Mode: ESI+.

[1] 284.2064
{89.0596, 99} C4H9O2+ loss of C8H21NO4|{90.0630, 5}|{133.0858, 62} C6H13O3+ loss of C6H17NO3|{151.0961, 5} C6H15O4+ loss of C6H15NO2|{177.1119, 12}|{195.1224, 5} C8H19O5+ loss of C4H11NO|{239.1486, 100} C10H23O6+ loss of C2H7N|{240.1522, 6}
Tentatively 3,6,9,12,15-Pentaoxaheptadecan-1-ol, CCOCCOCCOCCOCCOCCO (C12H26O6, [M+NH4]+). (p = 0.55). Observed at 0.8 min.
Possible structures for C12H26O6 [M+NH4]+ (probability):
  3,6,9,12,15-Pentaoxaheptadecan-1-ol, CCOCCOCCOCCOCCOCCO 0.55
  other 0.45

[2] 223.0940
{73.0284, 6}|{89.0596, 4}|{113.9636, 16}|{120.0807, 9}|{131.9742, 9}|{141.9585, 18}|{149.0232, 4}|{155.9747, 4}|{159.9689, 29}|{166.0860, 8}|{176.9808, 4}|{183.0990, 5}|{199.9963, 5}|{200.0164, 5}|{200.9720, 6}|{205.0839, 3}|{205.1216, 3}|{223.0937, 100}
Precursor loses H2O to 205.0839. Fragments with one fitting formula: 120.0807 C8H10N+, 89.0596 C4H9O2+, 73.0284 C3H5O2+. Commonly read as 120.0807 (phenylalanine immonium), though other structures fit. Formula: undetermined. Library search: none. Observed at 0.9 min.

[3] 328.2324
{89.0596, 71} C4H9O2+|{133.0857, 50} C6H13O3+ loss of C8H21NO4|{177.1119, 19} C8H17O4+ loss of C6H17NO3|{283.1747, 100} C12H27O7+ loss of C2H7N|{284.1778, 7}|{328.2325, 10} precursor
Tentatively CCOCCOCCOCCOCCOCCOCCO (C14H30O7, [M+NH4]+). (p = 0.63). Observed at 0.9 min.
Possible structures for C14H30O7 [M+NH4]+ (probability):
  CCOCCOCCOCCOCCOCCOCCO 0.63
  other 0.37

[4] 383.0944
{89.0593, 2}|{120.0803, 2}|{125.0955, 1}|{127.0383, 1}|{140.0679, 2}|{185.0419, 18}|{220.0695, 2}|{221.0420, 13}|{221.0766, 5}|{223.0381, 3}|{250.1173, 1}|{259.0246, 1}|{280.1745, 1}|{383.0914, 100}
Precursor loses C6H10O5 to 221.0420. Fragments with one fitting formula: 125.0955 C8H13O+, 120.0803 C8H10N+, 89.0593 C4H9O2+. Formula: undetermined. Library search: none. Observed at 0.8 min.

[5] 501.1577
{137.0596, 16} C8H9O2+|{138.0626, 2}|{140.0679, 4}|{317.0842, 5} C11H18NaO9+ loss of C9H12O4|{369.1154, 3} C15H22NaO9+ loss of C5H8O4|{471.1102, 2} C18H24NaO13+ loss of C2H6|{501.1574, 100} precursor
[M+Na]+ of C20H30O13; a weak lead is Kelampayoside A, COc1cc(OC2OC(COC3OCC(O)(CO)C3O)C(O)C(O)C2O)cc(OC)c1OC or something close to it. (p = 0.67). Observed at 0.8 min.
Possible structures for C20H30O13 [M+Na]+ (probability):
  Kelampayoside A, COc1cc(OC2OC(COC3OCC(O)(CO)C3O)C(O)C(O)C2O)cc(OC)c1OC 0.15
  COc1cc(OC2OC(COC3OCC(O)C(O)C3O)C(O)C(O)C2O)cc(OC)c1OC 0.04
  other 0.81

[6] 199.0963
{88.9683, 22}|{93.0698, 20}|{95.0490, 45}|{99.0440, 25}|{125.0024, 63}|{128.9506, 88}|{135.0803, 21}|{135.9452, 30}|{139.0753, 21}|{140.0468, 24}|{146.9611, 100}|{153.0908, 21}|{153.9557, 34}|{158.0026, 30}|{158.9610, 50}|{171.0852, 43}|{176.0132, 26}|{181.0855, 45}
Likely formula C10H14O4 ([M+H]+, ion C10H15O4+). Some main peaks are unassigned, so the spectrum may be mixed. Observed at 0.9 min.

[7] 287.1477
{69.0335, 7} C4H5O+|{70.0651, 6}|{87.0440, 6} C4H7O2+|{89.0596, 5} C4H9O2+ loss of C10H14O4|{113.0595, 100} C6H9O2+ loss of C8H14O4|{116.0703, 4}|{199.0642, 8}|{217.0743, 14}|{229.0317, 6}|{241.1537, 12}|{245.0690, 14}|{246.0730, 5}
Tentatively C=C(C)C(=O)OCCOCCOCCOC(=O)C(=C)C (C14H22O6, [M+H]+). (p = 0.52). Observed at 0.9 min.
Possible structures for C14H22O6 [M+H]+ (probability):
  C=C(C)C(=O)OCCOCCOCCOC(=O)C(=C)C 0.52
  CC=CC(=O)OCCOCCOCCOC(=O)C=CC 0.03
  other 0.45

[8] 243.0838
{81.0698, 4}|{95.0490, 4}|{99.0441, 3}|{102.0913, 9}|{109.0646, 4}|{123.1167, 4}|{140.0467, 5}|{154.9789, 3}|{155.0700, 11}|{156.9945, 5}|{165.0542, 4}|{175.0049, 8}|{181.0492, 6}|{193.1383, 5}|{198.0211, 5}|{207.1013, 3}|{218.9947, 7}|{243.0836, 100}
The ion is C9H16NaO6+. This ion alone may not settle the call. Observed at 0.8 min.

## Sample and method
Source given for the study: built environment
MS platform: Q Exactive
Preparation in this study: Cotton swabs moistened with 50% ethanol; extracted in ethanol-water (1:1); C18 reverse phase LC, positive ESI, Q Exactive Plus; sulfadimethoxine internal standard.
Material: metal surface swab
Setting: teaching building
Method: C18 positive ESI Q Exactive Plus
Surface location: building_door_handle
Extract: 50% ethanol
Data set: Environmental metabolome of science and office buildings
